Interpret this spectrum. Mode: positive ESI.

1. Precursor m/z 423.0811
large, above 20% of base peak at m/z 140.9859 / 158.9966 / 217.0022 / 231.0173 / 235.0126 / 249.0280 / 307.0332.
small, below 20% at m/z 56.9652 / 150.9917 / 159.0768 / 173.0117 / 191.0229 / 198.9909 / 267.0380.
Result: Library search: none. Tentative formulas, best first: C13H19N4O10S+ (97% of fragment height). Small ions: 159.0768 C6H11N2O3+. Retention 0.5 min.

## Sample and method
Source given for the study: environmental samples
Acquired on: Q Exactive
Preparation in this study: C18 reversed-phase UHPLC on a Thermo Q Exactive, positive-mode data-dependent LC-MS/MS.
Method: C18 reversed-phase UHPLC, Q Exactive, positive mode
Study: EMP 500 Metabolomics
Tags: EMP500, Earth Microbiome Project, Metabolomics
